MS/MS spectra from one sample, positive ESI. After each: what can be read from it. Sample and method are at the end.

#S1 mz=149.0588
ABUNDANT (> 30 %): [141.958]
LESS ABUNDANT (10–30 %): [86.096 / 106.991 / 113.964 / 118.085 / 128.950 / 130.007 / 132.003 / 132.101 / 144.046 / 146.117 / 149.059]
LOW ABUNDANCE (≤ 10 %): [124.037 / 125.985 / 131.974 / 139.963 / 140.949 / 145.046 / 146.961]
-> By mass alone: 86.096 C5H12N+. Eluted at 612 s.

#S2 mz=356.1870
ABUNDANT (> 30 %): [84.081 [C5H10N+] / 86.096 [C5H12N+] / 110.071 / 120.080 / 129.101 / 136.075 [C8H10NO+] / 155.119 / 200.140 / 356.186 [C21H26NO4+ precursor]]
LESS ABUNDANT (10–30 %): [70.065 [C4H8N+] / 84.044 [C4H6NO+] / 116.070 [C5H10NO2+] / 121.084 / 130.065 [C9H8N+] / 130.084 / 132.101 [C6H14NO2+] / 134.059 [C8H8NO+] / 141.101 / 150.053 / 152.070 [C8H10NO2+] / 156.076 / 159.092 / 166.085 [C9H12NO2+ (C12H14O2 lost)] / 177.101 / 183.111 / 229.157 [C16H21O+ (C5H5NO3 lost)] / 280.112 / 354.142]
-> Ion formula probably C21H26NO4+. Confidence 0.55. Eluted at 161 s.

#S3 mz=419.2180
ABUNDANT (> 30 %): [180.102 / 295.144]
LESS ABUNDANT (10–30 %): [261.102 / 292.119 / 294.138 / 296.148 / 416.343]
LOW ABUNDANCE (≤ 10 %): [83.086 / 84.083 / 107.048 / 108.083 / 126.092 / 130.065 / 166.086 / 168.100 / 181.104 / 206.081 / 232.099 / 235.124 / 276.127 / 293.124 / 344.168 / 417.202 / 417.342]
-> By mass alone: 130.065 C9H8N+, 126.092 C7H12NO+. Eluted at 225 s.

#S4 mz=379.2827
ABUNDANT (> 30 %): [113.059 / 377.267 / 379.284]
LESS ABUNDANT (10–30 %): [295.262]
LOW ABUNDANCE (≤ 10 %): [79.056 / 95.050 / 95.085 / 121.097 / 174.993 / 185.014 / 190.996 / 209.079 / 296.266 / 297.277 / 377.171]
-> By mass alone: 95.050 C6H7O+. Formula candidates: C23H39O4+, score 0.33; C21H40NaO4+, score 0.10. Eluted at 418 s.

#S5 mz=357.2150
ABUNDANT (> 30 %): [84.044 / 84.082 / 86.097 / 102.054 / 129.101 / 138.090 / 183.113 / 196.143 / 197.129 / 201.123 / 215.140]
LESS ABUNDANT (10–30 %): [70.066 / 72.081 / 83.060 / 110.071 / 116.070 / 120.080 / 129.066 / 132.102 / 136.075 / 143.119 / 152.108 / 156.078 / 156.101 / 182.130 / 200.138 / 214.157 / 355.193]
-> By mass alone: 116.070 C5H10NO2+, 102.054 C4H8NO2+, 86.097 C5H12N+, 84.082 C5H10N+, 84.044 C4H6NO+, 83.060 C4H7N2+, 72.081 C4H10N+. Eluted at 134 s.

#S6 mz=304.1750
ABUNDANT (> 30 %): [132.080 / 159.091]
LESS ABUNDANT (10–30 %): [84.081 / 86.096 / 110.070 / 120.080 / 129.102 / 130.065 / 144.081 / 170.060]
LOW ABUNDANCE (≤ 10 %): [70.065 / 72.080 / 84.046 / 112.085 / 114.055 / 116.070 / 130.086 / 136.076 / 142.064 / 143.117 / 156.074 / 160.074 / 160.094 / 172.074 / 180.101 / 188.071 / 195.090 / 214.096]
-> Ion formula probably C14H26NO6+. The call may need more than this one scan. Much of the strong signal is not assigned to this ion. Eluted at 154 s.

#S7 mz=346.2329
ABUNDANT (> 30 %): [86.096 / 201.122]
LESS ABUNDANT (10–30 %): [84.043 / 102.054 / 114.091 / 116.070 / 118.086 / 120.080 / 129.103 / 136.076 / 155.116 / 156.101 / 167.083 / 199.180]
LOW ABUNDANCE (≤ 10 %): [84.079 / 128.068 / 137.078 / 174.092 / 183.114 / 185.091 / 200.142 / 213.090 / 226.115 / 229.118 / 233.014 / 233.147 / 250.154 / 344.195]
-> By mass alone: 136.076 C8H10NO+, 129.103 C6H13N2O+, 118.086 C5H12NO2+, 116.070 C5H10NO2+, 86.096 C5H12N+. Eluted at 86 s.

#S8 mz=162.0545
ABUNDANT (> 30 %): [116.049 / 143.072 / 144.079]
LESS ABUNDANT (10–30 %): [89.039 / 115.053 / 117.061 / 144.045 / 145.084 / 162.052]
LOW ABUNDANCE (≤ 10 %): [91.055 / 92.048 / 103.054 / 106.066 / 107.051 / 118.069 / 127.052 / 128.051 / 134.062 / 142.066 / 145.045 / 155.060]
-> Composition C9H8NO2+; not identified further. Possibly formed in the source. Much of the strong signal is not assigned to this ion. Eluted at 74 s.

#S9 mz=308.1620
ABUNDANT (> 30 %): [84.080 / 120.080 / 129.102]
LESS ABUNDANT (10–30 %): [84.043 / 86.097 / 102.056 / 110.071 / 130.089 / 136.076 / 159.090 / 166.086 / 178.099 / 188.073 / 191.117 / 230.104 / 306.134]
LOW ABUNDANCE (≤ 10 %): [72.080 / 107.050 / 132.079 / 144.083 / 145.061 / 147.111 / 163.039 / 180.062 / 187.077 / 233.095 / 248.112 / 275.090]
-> By mass alone: 136.076 C8H10NO+, 129.102 C6H13N2O+, 107.050 C7H7O+, 86.097 C5H12N+, 84.080 C5H10N+, 72.080 C4H10N+. Formula candidates: C15H22N3O4+, score 0.24. Eluted at 63 s.

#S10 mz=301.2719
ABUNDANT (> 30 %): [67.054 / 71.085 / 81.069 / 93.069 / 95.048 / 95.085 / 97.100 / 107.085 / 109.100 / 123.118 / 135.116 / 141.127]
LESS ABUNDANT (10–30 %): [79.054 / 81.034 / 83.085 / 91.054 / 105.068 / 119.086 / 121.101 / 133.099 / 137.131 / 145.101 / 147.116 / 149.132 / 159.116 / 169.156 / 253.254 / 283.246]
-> By mass alone: 97.100 C7H13+, 95.085 C7H11+, 93.069 C7H9+, 91.054 C7H7+, 83.085 C6H11+, 81.069 C6H9+, 81.034 C5H5O+, 79.054 C6H7+, 71.085 C5H11+, 67.054 C5H7+. Eluted at 365 s.

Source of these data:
Organism or sample type: Homo sapiens
MS platform: maXis
Preparation in this study: Fecal reference materials analysed by LC-QTOF (maXis) in positive polarity; blanks and pooled QC mix injected between sample batches.
Sample metadata: method: positive polarity, maXis Q-TOF; material: homogenized human fecal material
Study: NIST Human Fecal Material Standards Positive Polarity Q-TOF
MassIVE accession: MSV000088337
